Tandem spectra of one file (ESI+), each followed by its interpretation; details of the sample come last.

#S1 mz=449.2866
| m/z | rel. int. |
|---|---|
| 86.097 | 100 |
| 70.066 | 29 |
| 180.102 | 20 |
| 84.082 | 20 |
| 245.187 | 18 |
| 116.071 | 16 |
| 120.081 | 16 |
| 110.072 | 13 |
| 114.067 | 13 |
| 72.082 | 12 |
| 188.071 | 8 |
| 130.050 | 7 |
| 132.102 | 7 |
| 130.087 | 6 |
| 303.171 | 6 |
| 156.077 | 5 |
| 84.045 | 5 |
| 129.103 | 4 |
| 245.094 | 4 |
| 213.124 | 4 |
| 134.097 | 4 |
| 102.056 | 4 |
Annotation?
Small ions: 130.050 C5H8NO3+, 120.081 C8H10N+, 116.071 C5H10NO2+, 114.067 C4H8N3O+, 86.097 C5H12N+, 84.082 C5H10N+, 72.082 C4H10N+, 70.066 C4H8N+. Often a marker: 120.081 (phenylalanine immonium), 84.082 (lysine or pipecolate immonium), 70.066 (proline immonium); isomers are possible. Formula: undetermined. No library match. Retention 581 s.

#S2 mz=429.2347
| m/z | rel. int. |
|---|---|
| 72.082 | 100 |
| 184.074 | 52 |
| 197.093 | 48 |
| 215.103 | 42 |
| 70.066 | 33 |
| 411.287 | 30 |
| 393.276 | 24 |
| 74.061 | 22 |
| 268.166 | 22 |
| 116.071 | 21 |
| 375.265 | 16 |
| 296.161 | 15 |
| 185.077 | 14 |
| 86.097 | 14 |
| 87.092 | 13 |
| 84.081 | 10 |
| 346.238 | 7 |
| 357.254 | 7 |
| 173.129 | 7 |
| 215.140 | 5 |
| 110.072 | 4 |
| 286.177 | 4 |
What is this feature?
Small ions: 116.071 C5H10NO2+, 87.092 C4H11N2+, 86.097 C5H12N+, 84.081 C5H10N+, 74.061 C3H8NO+, 72.082 C4H10N+, 70.066 C4H8N+. Often a marker: 70.066 (proline immonium); isomers are possible. Formula: undetermined. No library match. Retention 582 s.

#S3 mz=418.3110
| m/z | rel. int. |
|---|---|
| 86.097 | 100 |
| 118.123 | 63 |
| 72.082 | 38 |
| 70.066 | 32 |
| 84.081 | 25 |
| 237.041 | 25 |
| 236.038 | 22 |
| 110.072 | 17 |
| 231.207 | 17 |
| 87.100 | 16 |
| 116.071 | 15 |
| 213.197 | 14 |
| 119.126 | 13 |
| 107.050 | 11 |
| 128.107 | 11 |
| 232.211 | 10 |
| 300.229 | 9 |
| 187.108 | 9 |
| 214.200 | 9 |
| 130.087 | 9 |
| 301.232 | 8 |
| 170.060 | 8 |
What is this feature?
Likely formula C20H40N4O5 ([M+H]+, ion C20H41N4O5+). The selected precursor is its M+1 isotope peak. (p = 0.80). Retention 586 s.

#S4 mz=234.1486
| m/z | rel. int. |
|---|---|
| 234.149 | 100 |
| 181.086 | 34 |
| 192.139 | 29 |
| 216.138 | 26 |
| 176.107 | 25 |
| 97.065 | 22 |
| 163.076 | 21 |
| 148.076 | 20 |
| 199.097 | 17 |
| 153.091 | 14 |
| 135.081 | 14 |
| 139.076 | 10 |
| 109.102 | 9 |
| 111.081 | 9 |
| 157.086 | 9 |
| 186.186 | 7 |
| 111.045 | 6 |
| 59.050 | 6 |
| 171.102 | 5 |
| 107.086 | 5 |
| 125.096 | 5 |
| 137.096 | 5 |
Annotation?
Best ion formula, uncertain: C14H20NO2+. (p = 0.77). Retention 603 s.
Peak assignments: 59.050: C3H7O+ | 97.065: C6H9O+ | 107.086: C8H11+ | 109.102: C8H13+ | 111.045: C6H7O2+ | 111.081: C7H11O+ | 125.096: C8H13O+ | 135.081: C9H11O+ | 137.096: C9H13O+ | 139.076: C8H11O2+ | 148.076: C9H10NO+ | 153.091: C9H13O2+ | 163.076: C10H11O2+ | 176.107: C11H14NO+ | 192.139: C12H18NO+ | 216.138: C14H18NO+ | 234.149: precursor

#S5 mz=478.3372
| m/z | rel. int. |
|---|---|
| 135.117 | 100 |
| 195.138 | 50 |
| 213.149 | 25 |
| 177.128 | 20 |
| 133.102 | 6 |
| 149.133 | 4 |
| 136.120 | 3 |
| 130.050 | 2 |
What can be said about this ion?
Best ion formula, uncertain: C24H48NO8+. (p = 0.61). Retention 611 s.
Peak assignments: 133.102: C10H13+ | 135.117: C10H15+ | 149.133: C11H17+ | 177.128: C12H17O+ | 195.138: C12H19O2+ | 213.149: C12H21O3+

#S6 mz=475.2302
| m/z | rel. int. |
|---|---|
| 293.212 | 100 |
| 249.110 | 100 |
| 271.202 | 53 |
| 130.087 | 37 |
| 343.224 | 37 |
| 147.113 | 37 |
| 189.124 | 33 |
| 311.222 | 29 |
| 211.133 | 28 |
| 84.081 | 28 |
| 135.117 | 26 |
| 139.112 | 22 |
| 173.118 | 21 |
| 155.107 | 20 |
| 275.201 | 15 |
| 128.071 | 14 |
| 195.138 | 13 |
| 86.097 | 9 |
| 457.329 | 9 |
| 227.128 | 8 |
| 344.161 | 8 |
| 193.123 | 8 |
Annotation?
Small ions: 147.113 C6H15N2O2+, 135.117 C10H15+, 86.097 C5H12N+, 84.081 C5H10N+. Often a marker: 84.081 (lysine or pipecolate immonium); isomers are possible. Formula candidates: C21H35N2O10+, score 0.18; C22H39N2O5S2+, score 0.10. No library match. Retention 621 s.

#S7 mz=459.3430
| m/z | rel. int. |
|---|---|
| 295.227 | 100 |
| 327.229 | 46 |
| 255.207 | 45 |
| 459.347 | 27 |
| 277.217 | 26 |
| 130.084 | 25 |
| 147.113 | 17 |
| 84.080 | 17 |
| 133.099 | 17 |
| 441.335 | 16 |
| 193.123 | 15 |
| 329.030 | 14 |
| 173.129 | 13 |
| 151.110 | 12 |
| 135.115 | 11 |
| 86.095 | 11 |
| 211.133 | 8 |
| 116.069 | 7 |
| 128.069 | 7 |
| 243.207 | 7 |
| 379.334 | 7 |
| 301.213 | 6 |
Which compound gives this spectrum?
Likely formula C24H46N2O6 ([M+H]+, ion C24H47N2O6+). (p = 0.74). Retention 625 s.
Peak assignments: 147.113: C6H15N2O2+ | 173.129: C8H17N2O2+ | 193.123: C12H17O2+ | 211.133: C12H19O3+ | 243.207: C13H27N2O2+ | 255.207: C14H27N2O2+ | 295.227: C18H31O3+ | 301.213: C15H29N2O4+ | 327.229: C17H31N2O4+ | 379.334: C23H43N2O2+ | 441.335: C24H45N2O5+ | 459.347: precursor

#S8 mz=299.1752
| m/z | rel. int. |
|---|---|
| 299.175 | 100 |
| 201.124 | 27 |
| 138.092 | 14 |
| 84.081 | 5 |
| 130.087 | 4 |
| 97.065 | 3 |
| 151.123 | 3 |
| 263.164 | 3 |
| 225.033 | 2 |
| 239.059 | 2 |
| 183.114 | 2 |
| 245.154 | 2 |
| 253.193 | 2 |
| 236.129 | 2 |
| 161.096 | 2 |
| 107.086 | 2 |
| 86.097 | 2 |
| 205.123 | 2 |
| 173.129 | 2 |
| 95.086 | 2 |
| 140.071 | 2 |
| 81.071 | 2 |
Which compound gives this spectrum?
Small ions: 151.123 C9H15N2+, 107.086 C8H11+, 97.065 C6H9O+, 95.086 C7H11+, 86.097 C5H12N+, 84.081 C5H10N+, 81.071 C6H9+. Often a marker: 84.081 (lysine or pipecolate immonium); isomers are possible. Formula: undetermined. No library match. Retention 630 s.

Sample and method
Source given for the study: C57BL/6
MS platform: Q-Exactive
Study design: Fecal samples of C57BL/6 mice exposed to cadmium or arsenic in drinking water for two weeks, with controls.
Method: nanoLC Q-Exactive positive DDA
Project: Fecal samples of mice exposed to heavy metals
